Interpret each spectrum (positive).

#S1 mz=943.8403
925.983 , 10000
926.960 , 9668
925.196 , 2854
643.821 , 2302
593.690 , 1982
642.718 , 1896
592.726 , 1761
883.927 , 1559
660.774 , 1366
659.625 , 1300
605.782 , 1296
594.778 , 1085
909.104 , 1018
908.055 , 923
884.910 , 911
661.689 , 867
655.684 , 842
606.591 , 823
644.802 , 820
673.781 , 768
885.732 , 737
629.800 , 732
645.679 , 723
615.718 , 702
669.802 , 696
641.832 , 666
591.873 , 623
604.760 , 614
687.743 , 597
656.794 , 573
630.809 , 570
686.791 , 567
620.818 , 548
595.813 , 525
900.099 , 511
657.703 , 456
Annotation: Ion formula probably C59H111N2O6+. This ion alone may not settle the call. Eluted at 71.3 min.

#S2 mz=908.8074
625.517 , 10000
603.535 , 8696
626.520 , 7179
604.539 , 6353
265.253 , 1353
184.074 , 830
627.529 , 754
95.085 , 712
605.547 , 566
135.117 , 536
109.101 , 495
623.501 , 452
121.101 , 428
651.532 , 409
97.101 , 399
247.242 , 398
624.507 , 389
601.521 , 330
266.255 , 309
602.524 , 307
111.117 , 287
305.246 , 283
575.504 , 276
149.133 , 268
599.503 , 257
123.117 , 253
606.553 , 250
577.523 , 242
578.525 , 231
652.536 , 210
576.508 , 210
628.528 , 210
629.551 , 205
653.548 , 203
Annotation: Small ions: 135.117 C10H15+, 95.085 C7H11+. Formula: undetermined. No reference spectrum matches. Eluted at 71.3 min.

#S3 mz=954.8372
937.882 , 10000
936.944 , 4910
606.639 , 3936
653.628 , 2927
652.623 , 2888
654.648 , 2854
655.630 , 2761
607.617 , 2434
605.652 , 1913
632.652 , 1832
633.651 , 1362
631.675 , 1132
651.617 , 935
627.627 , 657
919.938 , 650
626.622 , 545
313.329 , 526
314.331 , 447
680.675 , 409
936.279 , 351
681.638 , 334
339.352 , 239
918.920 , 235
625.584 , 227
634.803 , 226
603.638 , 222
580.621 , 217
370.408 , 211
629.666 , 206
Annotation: Ion formula C61H110NO6+; adduct and structure open. What was isolated is the M+2 isotope of that ion. Eluted at 71.4 min.

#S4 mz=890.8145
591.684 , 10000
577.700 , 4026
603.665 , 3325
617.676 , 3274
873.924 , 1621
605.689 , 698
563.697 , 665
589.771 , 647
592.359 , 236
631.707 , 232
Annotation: Ion formula C56H108NO6+; adduct and structure open. A better scan would help confirm this. Eluted at 71.5 min.

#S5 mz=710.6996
269.248 , 10000 (C17H33O2+)
297.279 , 8408 (C19H37O2+)
479.482 , 6689 (C32H63O2+)
451.451 , 6245 (C30H59O2+)
215.201 , 2854 (C13H27O2+)
243.232 , 2532 (C15H31O2+)
241.217 , 2410 (C15H29O2+)
283.264 , 2155 (C18H35O2+)
423.421 , 2091 (C28H55O2+)
325.311 , 2061 (C21H41O2+)
255.232 , 1722 (C16H31O2+)
465.468 , 1685 (C31H61O2+)
397.405 , 1655 (C26H53O2+)
425.435 , 1565 (C28H57O2+)
507.514 , 1218 (C34H67O2+)
493.501 , 1196
95.085 , 1124 (C7H11+)
311.294 , 1102 (C20H39O2+)
109.101 , 1044 (C8H13+)
437.437 , 955 (C29H57O2+)
271.263 , 923 (C17H35O2+)
229.216 , 810 (C14H29O2+)
516.890 , 745
97.101 , 729 (C7H13+)
624.805 , 637
123.117 , 629 (C9H15+)
111.117 , 612 (C8H15+)
197.191 , 557 (C13H25O+)
137.133 , 534 (C10H17+)
395.388 , 517 (C26H51O2+)
353.345 , 481
187.170 , 480 (C11H23O2+)
369.368 , 462
225.220 , 427
540.890 , 391
167.142 , 364
Annotation: C45H92NO4+; most likely C45H88O4 as [M+NH4]+. No structure assigned. Estimated probability 0.75. Eluted at 71.5 min.

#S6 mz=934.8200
95.085 , 10000 (C7H11+)
627.535 , 9851 (C41H71O4+)
629.551 , 9286 (C41H73O4+)
651.533 , 8089 (C43H71O4+)
109.101 , 7673 (C8H13+)
121.101 , 7123 (C9H13+)
605.549 , 6959 (C39H73O4+)
649.517 , 6123 (C43H69O4+)
630.557 , 5342 (C41H74O4+•)
628.537 , 4933
97.101 , 4781 (C7H13+)
135.117 , 4736 (C10H15+)
93.070 , 4245 (C7H9+)
107.085 , 4197 (C8H11+)
265.252 , 3918 (C18H33O+)
123.117 , 3766 (C9H15+)
163.148 , 3266 (C12H19+)
606.552 , 3184
652.533 , 3050 (C42H70NO4+)
650.522 , 2251
91.054 , 2132 (C7H7+)
655.571 , 1963
149.133 , 1941 (C11H17+)
111.117 , 1875 (C8H15+)
603.533 , 1873 (C39H71O4+)
184.073 , 1850 (C9H12O4+•)
137.132 , 1586 (C10H17+)
601.521 , 1461 (C39H69O4+)
247.243 , 1346 (C18H31+)
677.546 , 1200
133.101 , 1133 (C10H13+)
119.086 , 1095 (C9H11+)
311.294 , 1079 (C20H39O2+)
147.117 , 1015 (C11H15+)
623.503 , 996 (C41H67O4+)
145.102 , 912 (C11H13+)
Annotation: Ion formula probably C61H108NO5+. This ion alone may not settle the call. Estimated probability 0.72. Eluted at 71.5 min.

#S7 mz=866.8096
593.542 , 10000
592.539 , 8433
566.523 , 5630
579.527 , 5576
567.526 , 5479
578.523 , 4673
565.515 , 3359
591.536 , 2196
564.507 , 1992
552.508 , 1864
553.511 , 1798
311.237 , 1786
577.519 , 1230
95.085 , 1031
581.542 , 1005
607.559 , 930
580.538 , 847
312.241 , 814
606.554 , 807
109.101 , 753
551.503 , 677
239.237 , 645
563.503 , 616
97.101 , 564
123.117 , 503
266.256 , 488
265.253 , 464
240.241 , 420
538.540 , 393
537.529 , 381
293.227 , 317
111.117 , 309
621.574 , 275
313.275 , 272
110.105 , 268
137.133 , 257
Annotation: Ion formula probably C54H106NO6+. What was isolated is the M+2 isotope of that ion. Eluted at 71.5 min.

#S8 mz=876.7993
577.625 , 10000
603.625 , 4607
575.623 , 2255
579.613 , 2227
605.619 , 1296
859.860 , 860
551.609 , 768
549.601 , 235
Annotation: Ion formula C55H106NO6+; adduct and structure open. A better scan would help confirm this. Eluted at 71.6 min.

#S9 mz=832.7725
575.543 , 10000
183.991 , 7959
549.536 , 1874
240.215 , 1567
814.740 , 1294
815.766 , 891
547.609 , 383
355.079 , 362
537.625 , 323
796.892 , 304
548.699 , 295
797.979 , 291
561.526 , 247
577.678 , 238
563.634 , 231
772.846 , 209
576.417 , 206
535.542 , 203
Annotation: Ion formula probably C53H102NO5+. A better scan would help confirm this. Eluted at 71.6 min.

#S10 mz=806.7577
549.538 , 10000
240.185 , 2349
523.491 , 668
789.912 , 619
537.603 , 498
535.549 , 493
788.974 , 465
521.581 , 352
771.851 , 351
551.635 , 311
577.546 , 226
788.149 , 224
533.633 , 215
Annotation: Ion formula probably C51H100NO5+. Some main peaks are unassigned, so the spectrum may be mixed. Eluted at 71.6 min.

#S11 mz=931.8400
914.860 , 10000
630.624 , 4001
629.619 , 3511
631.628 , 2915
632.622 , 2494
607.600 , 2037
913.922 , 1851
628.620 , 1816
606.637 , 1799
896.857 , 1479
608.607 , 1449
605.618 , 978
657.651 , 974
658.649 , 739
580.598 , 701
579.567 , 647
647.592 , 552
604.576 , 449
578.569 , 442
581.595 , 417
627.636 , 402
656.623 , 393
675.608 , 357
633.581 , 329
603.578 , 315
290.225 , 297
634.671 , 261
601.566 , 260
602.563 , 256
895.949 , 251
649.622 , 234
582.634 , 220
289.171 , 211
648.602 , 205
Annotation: Ion formula probably C58H111N2O6+. This ion alone may not settle the call. Eluted at 71.6 min.

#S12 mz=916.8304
617.685 , 10000
603.702 , 5664
899.915 , 2391
589.687 , 1177
631.714 , 1001 (C45H91+)
643.702 , 310
615.721 , 274
577.677 , 252
645.733 , 222
618.361 , 219
Annotation: Ion formula probably C58H110NO6+. A better scan would help confirm this. Estimated probability 0.73. Eluted at 71.6 min.

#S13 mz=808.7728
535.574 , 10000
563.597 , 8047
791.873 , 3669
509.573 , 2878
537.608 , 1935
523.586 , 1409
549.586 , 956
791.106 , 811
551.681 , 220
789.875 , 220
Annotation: Ion formula probably C51H102NO5+. A better scan would help confirm this. Eluted at 71.7 min.

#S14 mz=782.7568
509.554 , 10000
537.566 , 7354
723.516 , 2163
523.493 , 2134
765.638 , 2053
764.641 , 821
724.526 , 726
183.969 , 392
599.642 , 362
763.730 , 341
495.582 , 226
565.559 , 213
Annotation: Ion formula probably C49H100NO5+. Eluted at 71.7 min.

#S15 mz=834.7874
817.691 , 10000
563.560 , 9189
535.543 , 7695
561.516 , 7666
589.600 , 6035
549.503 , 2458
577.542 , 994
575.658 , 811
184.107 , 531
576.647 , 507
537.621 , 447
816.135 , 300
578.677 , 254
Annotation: Ion formula probably C53H104NO5+. Eluted at 71.7 min.

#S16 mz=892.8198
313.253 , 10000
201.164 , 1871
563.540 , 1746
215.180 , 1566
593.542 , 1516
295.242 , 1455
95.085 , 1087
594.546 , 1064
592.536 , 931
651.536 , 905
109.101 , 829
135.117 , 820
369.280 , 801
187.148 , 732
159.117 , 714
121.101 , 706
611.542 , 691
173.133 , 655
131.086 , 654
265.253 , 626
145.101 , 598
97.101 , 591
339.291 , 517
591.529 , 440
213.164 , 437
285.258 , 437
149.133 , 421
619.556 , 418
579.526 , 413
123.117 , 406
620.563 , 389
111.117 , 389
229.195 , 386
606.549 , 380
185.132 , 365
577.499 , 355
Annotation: Ion formula probably C56H108NO6+. Eluted at 71.7 min.

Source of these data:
Source: Homo sapiens
Instrument: LTQ Orbitrap Velos
Method: lipidomics, positive mode
Treatment: MERS-CoV delta4b mutant infection
Material: Calu-3 2B4 cells
Time: 12 hours
Project: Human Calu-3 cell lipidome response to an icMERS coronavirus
